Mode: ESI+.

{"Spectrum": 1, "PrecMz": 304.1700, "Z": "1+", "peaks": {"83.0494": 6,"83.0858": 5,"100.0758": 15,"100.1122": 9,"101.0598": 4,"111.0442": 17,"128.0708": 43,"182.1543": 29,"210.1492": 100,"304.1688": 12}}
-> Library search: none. Formula candidates: C13H26N3O3S+ (98% of fragment height). Small ions: 128.0708 C6H10NO2+, 111.0442 C6H7O2+, 100.1122 C6H14N+, 100.0758 C5H10NO+, 83.0494 C5H7O+. It comes off at 9.0 min.

{"Spectrum": 2, "PrecMz": 367.2123, "Z": "1+", "peaks": {"95.0857": 3,"107.0859": 2,"145.1015": 2,"157.1017": 2,"161.0600": [49, "C10H9O2+"],"215.1074": 2,"217.1228": [100, "C14H17O2+"],"229.1231": 3,"251.0470": 37,"261.1487": [6, "C16H21O3+"]}}
-> Ion C20H31O6+, likely [M+H]+ of C20H30O6; structure open. (p = 0.73). It comes off at 9.1 min.

{"Spectrum": 3, "PrecMz": 395.1685, "Z": "1+", "peaks": {"81.0701": [18, "C6H9+"],"93.0701": [13, "C7H9+"],"95.0857": [14, "C7H11+"],"107.0855": [12, "C8H11+"],"109.1013": [12, "C8H13+"],"119.0857": [13, "C9H11+"],"345.2422": 16,"377.2697": 19,"378.1993": 12,"395.1673": [100, "precursor"]}}
-> Ion formula probably C18H28NaO8+. This scan alone may not settle the call. (p = 0.80). It comes off at 9.1 min.

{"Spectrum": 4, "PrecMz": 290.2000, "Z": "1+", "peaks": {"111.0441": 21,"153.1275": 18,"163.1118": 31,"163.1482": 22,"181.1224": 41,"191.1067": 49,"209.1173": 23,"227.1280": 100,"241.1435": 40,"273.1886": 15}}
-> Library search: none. No formula scored well. Small ions: 153.1275 C10H17O+. It comes off at 9.1 min.

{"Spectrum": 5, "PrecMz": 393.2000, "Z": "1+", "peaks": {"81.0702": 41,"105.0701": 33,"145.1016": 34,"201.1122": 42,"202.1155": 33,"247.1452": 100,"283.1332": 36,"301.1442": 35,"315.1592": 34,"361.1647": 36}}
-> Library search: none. No formula scored well. Small ions: 145.1016 C11H13+, 105.0701 C8H9+, 81.0702 C6H9+. It comes off at 9.2 min.

{"Spectrum": 6, "PrecMz": 392.2280, "Z": "1+", "peaks": {"99.0441": [8, "C5H7O2+"],"111.0443": [17, "C6H7O2+"],"115.0756": [8, "C6H11O2+"],"143.0704": [8, "C7H11O3+"],"146.0813": 50,"201.1122": [100, "C10H17O4+"],"297.1483": 8,"315.1591": 10,"343.1533": 8,"375.1790": 13}}
-> Ion formula probably C18H34NO8+. (p = 0.75). It comes off at 9.2 min.

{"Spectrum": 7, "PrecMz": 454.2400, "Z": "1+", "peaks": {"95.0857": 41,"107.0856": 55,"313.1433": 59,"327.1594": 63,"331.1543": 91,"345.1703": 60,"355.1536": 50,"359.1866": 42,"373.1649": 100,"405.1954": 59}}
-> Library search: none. No formula scored well. Small ions: 107.0856 C8H11+, 95.0857 C7H11+. It comes off at 9.2 min.

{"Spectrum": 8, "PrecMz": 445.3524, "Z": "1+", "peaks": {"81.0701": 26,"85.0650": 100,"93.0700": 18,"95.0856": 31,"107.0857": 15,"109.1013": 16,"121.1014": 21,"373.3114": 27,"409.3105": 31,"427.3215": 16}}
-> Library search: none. No formula scored well. Small ions: 121.1014 C9H13+, 109.1013 C8H13+, 107.0857 C8H11+, 95.0856 C7H11+, 93.0700 C7H9+, 85.0650 C5H9O+, 81.0701 C6H9+. It comes off at 9.2 min.

{"Spectrum": 9, "PrecMz": 461.3843, "Z": "1+", "peaks": {"81.0701": [44, "C6H9+"],"85.0650": [100, "C5H9O+"],"93.0700": [18, "C7H9+"],"95.0856": [33, "C7H11+"],"99.0806": [18, "C6H11O+"],"107.0856": [17, "C8H11+"],"109.1014": [19, "C8H13+"],"121.1013": [33, "C9H13+"],"135.1169": [19, "C10H15+"],"371.3314": [26, "C26H43O+ (H10O5 lost)"]}}
-> Ion C26H53O6+, likely [M+H]+ of C26H52O6; structure open. (p = 0.84). It comes off at 9.2 min.
Candidates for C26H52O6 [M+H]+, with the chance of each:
2,16,17,21-tetrahydroxyhexacosanoic acid, CCCCCC(O)CCCC(O)C(O)CCCCCCCCCCCCCC(O)C(=O)O (10%)
[1,2,2,3,3-pentakis(hydroxymethyl)cycloicosyl]methanol, OCC1(CO)CCCCCCCCCCCCCCCCCC(CO)(CO)C1(CO)CO (3%)
something else (87%)

{"Spectrum": 10, "PrecMz": 410.2755, "Z": "1+", "peaks": {"89.0599": [7, "C4H9O2+"],"111.0442": [11, "C6H7O2+"],"115.0758": [5, "C6H11O2+"],"133.1014": [5, "C10H13+"],"145.1226": [5, "C8H17O2+"],"155.0705": [24, "C8H11O3+"],"187.0968": [100, "C9H15O4+"],"301.1434": 6,"305.1604": 8,"361.1646": 9}}
-> Tentatively CCCCCOCCOCCOCCOCCOC(=O)CCCCC(=O)O or a related isomer (C19H36O8, [M+NH4]+). (p = 0.51). It comes off at 9.2 min.

{"Spectrum": 11, "PrecMz": 281.1748, "Z": "1+", "peaks": {"107.0856": [13, "C8H11+"],"111.0441": [10, "C6H7O2+"],"137.0598": [100, "C8H9O2+"],"175.1482": [7, "C13H19+"],"185.1326": [10, "C14H17+ (C2H8O4 lost)"],"203.1432": [13, "C14H19O+ (C2H6O3 lost)"],"213.1275": [10, "C15H17O+ (CH8O3 lost)"],"221.1536": [8, "C14H21O2+ (C2H4O2 lost)"],"249.1486": [38, "C15H21O3+ (CH4O lost)"],"267.1591": [45, "C15H23O4+ (CH2 lost)"]}}
-> Ion C16H25O4+, likely [M+H]+ of C16H24O4; structure open. (p = 0.86). It comes off at 9.2 min.

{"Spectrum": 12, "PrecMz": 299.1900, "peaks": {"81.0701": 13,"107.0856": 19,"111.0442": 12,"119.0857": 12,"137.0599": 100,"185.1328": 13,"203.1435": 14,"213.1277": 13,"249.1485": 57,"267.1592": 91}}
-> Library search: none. No formula scored well. Small ions: 119.0857 C9H11+, 107.0856 C8H11+, 81.0701 C6H9+. It comes off at 9.3 min.

{"Spectrum": 13, "PrecMz": 187.0967, "Z": "1+", "peaks": {"83.0494": [13, "C5H7O+"],"88.0217": 18,"99.0806": [9, "C6H11O+ (C3H4O3 lost)"],"101.0599": [8, "C5H9O2+ (C4H6O2 lost)"],"111.0442": [30, "C6H7O2+ (C3H8O2 lost)"],"115.0755": [8, "C6H11O2+ (C3H4O2 lost)"],"127.0755": [9, "C7H11O2+ (C2H4O2 lost)"],"129.0548": [17, "C6H9O3+ (C3H6O lost)"],"155.0705": [100, "C8H11O3+ (CH4O lost)"],"187.0967": [66, "precursor"]}}
-> Ion C9H15O4+, likely [M+H]+ of C9H14O4; structure open. (p = 0.73). It comes off at 9.3 min.

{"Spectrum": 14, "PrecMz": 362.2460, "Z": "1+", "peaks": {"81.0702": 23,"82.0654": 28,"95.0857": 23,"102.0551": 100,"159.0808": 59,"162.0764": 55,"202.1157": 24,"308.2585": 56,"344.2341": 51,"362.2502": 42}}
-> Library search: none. No formula scored well. Small ions: 162.0764 C6H12NO4+, 102.0551 C4H8NO2+, 95.0857 C7H11+, 82.0654 C5H8N+, 81.0702 C6H9+. It comes off at 9.3 min.

{"Spectrum": 15, "PrecMz": 281.2112, "Z": "1+", "peaks": {"95.0856": [24, "C7H11+"],"99.0805": [29, "C6H11O+"],"119.0857": [24, "C9H11+"],"133.1013": [28, "C10H13+"],"137.0598": [27, "C8H9O2+"],"151.1119": [91, "C10H15O+"],"165.1276": [27, "C11H17O+"],"249.1494": 26,"249.1856": [58, "C16H25O2+ (CH4O lost)"],"281.2104": [100, "precursor"]}}
-> Ion C17H29O3+, likely [M+H]+ of C17H28O3; structure open. (p = 0.87). It comes off at 9.3 min.

{"Spectrum": 16, "PrecMz": 327.1783, "Z": "1+", "peaks": {"81.0701": [6, "C6H9+"],"95.0857": [5, "C7H11+"],"98.9843": 100,"102.0551": 16,"107.0858": [5, "C8H11+"],"119.0855": [4, "C9H11+"],"133.1013": [5, "C10H13+"],"174.9924": 18,"277.1797": 10,"327.1779": [91, "precursor"]}}
-> Tentatively 6-oxo-6-[2-(2-pentoxyethoxy)ethoxy]hexanoic acid, CCCCCOCCOCCOC(=O)CCCCC(=O)O or a related isomer (C15H28O6, [M+Na]+). This ion alone may not settle the call. (p = 0.51). It comes off at 9.3 min.

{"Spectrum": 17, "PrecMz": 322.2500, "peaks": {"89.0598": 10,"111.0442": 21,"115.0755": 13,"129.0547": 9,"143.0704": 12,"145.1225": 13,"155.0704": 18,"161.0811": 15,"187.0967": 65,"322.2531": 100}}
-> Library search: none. No formula scored well. Small ions: 145.1225 C8H17O2+, 115.0755 C6H11O2+, 111.0442 C6H7O2+, 89.0598 C4H9O2+. It comes off at 9.3 min.

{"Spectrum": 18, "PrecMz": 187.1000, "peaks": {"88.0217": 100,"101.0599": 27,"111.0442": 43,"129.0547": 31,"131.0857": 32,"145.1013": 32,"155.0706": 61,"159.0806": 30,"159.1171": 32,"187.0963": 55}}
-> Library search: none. No formula scored well. Small ions: 145.1013 C11H13+, 131.0857 C10H11+. It comes off at 9.3 min.

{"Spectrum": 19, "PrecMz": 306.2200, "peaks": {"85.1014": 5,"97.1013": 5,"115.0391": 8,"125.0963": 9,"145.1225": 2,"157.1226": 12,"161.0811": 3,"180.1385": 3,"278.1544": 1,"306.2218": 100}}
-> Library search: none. No formula scored well. Small ions: 157.1226 C9H17O2+, 145.1225 C8H17O2+, 97.1013 C7H13+, 85.1014 C6H13+. It comes off at 9.4 min.

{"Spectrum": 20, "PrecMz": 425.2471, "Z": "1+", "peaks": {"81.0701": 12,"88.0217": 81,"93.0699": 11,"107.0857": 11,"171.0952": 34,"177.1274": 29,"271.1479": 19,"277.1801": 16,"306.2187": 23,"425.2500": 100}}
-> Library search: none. Formula candidates: C22H37N2O4S+ (100% of fragment height). The first would be C22H36N2O4S as [M+H]+. If C22H37N2O4S+: assigned ions: 277.1801 C17H25O3+, 271.1479 C13H23N2O2S+, 177.1274 C12H17O+, 171.0952 C8H15N2S+, 107.0857 C8H11+, 93.0699 C7H9+, 88.0217 C3H6NS+, 81.0701 C6H9+. It comes off at 9.4 min.

{"Spectrum": 21, "PrecMz": 428.2650, "Z": "1+", "peaks": {"99.0442": [8, "C5H7O2+"],"111.0442": [37, "C6H7O2+"],"115.0755": [10, "C6H11O2+"],"128.0707": [15, "C6H10NO2+"],"129.0547": [12, "C6H9O3+"],"143.0704": [11, "C7H11O3+"],"182.1543": [10, "C11H20NO+"],"201.1123": [100, "C10H17O4+"],"210.1491": [40, "C12H20NO2+"],"268.1909": [9, "C15H26NO3+"]}}
-> Ion formula probably C22H38NO7+. (p = 0.84). It comes off at 9.4 min.

{"Spectrum": 22, "PrecMz": 555.2421, "Z": "1+", "peaks": {"111.0443": [11, "C6H7O2+"],"169.0478": [7, "C6H10NaO4+"],"183.0633": [7, "C7H12NaO4+"],"187.0975": [6, "C9H15O4+"],"201.1117": [7, "C10H17O4+"],"355.1367": [23, "C15H24NaO8+"],"369.1528": [19, "C16H26NaO8+"],"395.1680": [10, "C18H28NaO8+"],"409.1841": [11, "C19H30NaO8+"],"555.2410": [100, "precursor"]}}
-> Ion formula probably C25H40NaO12+. (p = 0.56). It comes off at 9.4 min.

{"Spectrum": 23, "PrecMz": 389.1965, "Z": "1+", "peaks": {"93.0701": [47, "C7H9+"],"95.0856": [50, "C7H11+"],"107.0857": [46, "C8H11+"],"131.0859": [36, "C10H11+"],"203.0706": [62, "C12H11O3+"],"297.1490": [69, "C19H21O3+ (C3H8O3 lost)"],"339.1601": [34, "C21H23O4+ (CH6O2 lost)"],"353.2624": 100,"357.1689": [37, "C21H25O5+ (CH4O lost)"],"389.1952": [71, "precursor"]}}
-> Composition C22H29O6+; not identified further. This scan alone may not settle the call. (p = 0.95). It comes off at 9.4 min.

{"Spectrum": 24, "PrecMz": 454.3743, "Z": "1+", "peaks": {"81.0701": [17, "C6H9+"],"89.0599": [100, "C4H9O2+"],"95.0857": [17, "C7H11+"],"99.0441": [19, "C5H7O2+"],"117.0547": [34, "C5H9O3+"],"133.0861": [78, "C6H13O3+"],"183.1382": [26, "C11H19O2+"],"239.1488": [78, "C10H23O6+"],"256.1367": 23,"419.3370": [32, "C23H47O6+ (H2O + NH3 lost)"]}}
-> Tentatively CCCCCCCCCCCOCCOCCOCCOCCOCCOCCO or a related isomer (C23H48O7, [M+NH4]+). (p = 0.52). It comes off at 9.5 min.

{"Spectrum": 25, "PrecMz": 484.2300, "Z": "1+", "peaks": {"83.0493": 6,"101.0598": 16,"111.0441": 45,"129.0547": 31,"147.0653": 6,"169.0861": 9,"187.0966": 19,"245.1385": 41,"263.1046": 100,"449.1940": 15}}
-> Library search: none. Formula candidates: C20H39NO10P+ (98% of fragment height). Mass differences fit H2O + NH3 to 449.1940. Small ions: 147.0653 C6H11O4+, 129.0547 C6H9O3+, 111.0441 C6H7O2+, 101.0598 C5H9O2+, 83.0493 C5H7O+. It comes off at 9.5 min.

{"Spectrum": 26, "PrecMz": 323.1500, "peaks": {"117.0547": [27, "C5H9O3+"],"199.0755": 29,"217.0862": [46, "C13H13O3+"],"220.1417": 79,"231.1017": [80, "C14H15O3+ (C3H8O3 lost)"],"238.1521": 60,"259.0966": [45, "C15H15O4+ (C2H8O2 lost)"],"263.1282": [33, "C15H19O4+ (C2H4O2 lost)"],"270.1780": 29,"291.1234": [100, "C16H19O5+ (CH4O lost)"]}}
-> Ion C17H23O6+, likely [M+H]+ of C17H22O6; structure open. This scan alone may not settle the call. (p = 0.73). It comes off at 9.5 min.
Candidates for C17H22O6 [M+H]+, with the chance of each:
COC(=O)CCC(C)=CCC1=C(C)C(=O)C(OC)=C(OC)C1=O (25%)
something else (75%)

{"Spectrum": 27, "PrecMz": 674.5057, "Z": "1+", "peaks": {"83.0858": [13, "C6H11+"],"89.0599": [84, "C4H9O2+"],"97.1014": [11, "C7H13+"],"115.0755": [13, "C6H11O2+"],"117.0911": [100, "C6H13O2+"],"133.0861": [53, "C6H13O3+"],"175.1332": [35, "C9H19O3+"],"177.1126": [18, "C8H17O4+"],"233.1747": [13, "C12H25O4+"],"447.3467": 12}}
-> [M+NH4]+ of C33H68O12; probably PPG (11), CC(O)COC(C)COC(C)COC(C)COC(C)COC(C)COC(C)COC(C)COC(C)COC(C)COC(C)CO or a near isomer. Class: Organooxygen compounds. (p = 0.74). It comes off at 9.5 min.
Candidates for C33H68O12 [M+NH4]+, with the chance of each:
PPG (11), CC(O)COC(C)COC(C)COC(C)COC(C)COC(C)COC(C)COC(C)COC(C)COC(C)COC(C)CO (49%)
something else (51%)

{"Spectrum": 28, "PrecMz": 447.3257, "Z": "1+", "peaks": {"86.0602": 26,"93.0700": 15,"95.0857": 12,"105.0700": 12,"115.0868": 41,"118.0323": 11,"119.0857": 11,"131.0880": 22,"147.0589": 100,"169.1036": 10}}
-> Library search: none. Formula candidates: C23H47N2O4S+ (90% of fragment height). Small ions: 119.0857 C9H11+, 115.0868 C5H11N2O+, 105.0700 C8H9+, 95.0857 C7H11+, 93.0700 C7H9+, 86.0602 C4H8NO+. It comes off at 9.6 min.

{"Spectrum": 29, "PrecMz": 459.3682, "Z": "1+", "peaks": {"79.0544": [9, "C6H7+"],"81.0701": [18, "C6H9+"],"85.0649": [100, "C5H9O+"],"93.0699": [12, "C7H9+"],"95.0855": [19, "C7H11+"],"109.1012": [11, "C8H13+"],"121.1012": [17, "C9H13+"],"135.1168": [11, "C10H15+"],"163.1118": [11, "C11H15O+"],"387.3260": [24, "C26H43O2+ (H8O4 lost)"]}}
-> Ion C26H51O6+, likely [M+H]+ of C26H50O6; structure open. (p = 0.72). It comes off at 9.6 min.

{"Spectrum": 30, "PrecMz": 345.2639, "Z": "1+", "peaks": {"81.0701": [62, "C6H9+"],"85.1014": [56, "C6H13+"],"93.0700": [71, "C7H9+"],"95.0856": [70, "C7H11+"],"105.0700": [65, "C8H9+"],"113.0962": [69, "C7H13O+"],"133.1012": [67, "C10H13+"],"145.1013": [56, "C11H13+"],"277.2162": [100, "C18H29O2+ (CH8O3 lost)"],"285.1850": 59}}
-> Tentatively the lipid FA 18:1;O3 methyl ester (C19H36O5, [M+H]+). (p = 0.52). It comes off at 9.6 min.

{"Spectrum": 31, "PrecMz": 448.2181, "Z": "1+", "peaks": {"81.0701": [37, "C6H9+"],"93.0701": [30, "C7H9+"],"95.0856": [49, "C7H11+"],"109.1014": [29, "C8H13+"],"128.0708": 28,"146.0813": 45,"155.0706": [78, "C8H11O3+"],"193.1590": [33, "C13H21O+"],"221.1539": [100, "C14H21O2+"],"253.1794": [30, "C15H25O3+"]}}
-> Ion formula probably C20H34NO10+. (p = 0.80). It comes off at 9.6 min.

{"Spectrum": 32, "PrecMz": 657.2736, "Z": "1+", "peaks": {"99.0441": [13, "C5H7O2+"],"119.0854": [8, "C9H11+"],"195.0627": [13, "C8H12NaO4+"],"209.0784": [10, "C9H14NaO4+"],"281.0985": 20,"295.1156": [15, "C13H20NaO6+"],"381.1537": 12,"385.1455": 10,"467.1870": 10,"657.2703": [100, "precursor"]}}
-> Ion C29H46NaO15+, likely [M+Na]+ of C29H46O15; structure open. (p = 0.92). It comes off at 9.7 min.

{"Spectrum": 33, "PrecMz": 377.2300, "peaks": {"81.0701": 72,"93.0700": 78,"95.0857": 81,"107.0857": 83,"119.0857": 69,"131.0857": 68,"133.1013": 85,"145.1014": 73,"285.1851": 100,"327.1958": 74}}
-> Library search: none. Formula candidates: C20H34NaO5+ (90% of fragment height). Small ions: 145.1014 C11H13+, 133.1013 C10H13+, 131.0857 C10H11+, 119.0857 C9H11+, 107.0857 C8H11+, 95.0857 C7H11+, 93.0700 C7H9+, 81.0701 C6H9+. It comes off at 9.7 min.

{"Spectrum": 34, "PrecMz": 414.2491, "Z": "1+", "peaks": {"81.0701": [28, "C6H9+"],"87.0442": [33, "C4H7O2+"],"93.0700": [18, "C7H9+"],"95.0857": [24, "C7H11+"],"105.0700": [17, "C8H9+"],"109.1014": [16, "C8H13+"],"177.1276": [100, "C12H17O+"],"207.1019": [46, "C12H15O3+"],"263.1642": [53, "C16H23O3+"],"278.2478": [21, "C18H32NO+"]}}
-> Ion formula probably C21H36NO7+. (p = 0.50). It comes off at 9.8 min.

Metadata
Source given for the study: environmental samples
Instrument: Q Exactive
Run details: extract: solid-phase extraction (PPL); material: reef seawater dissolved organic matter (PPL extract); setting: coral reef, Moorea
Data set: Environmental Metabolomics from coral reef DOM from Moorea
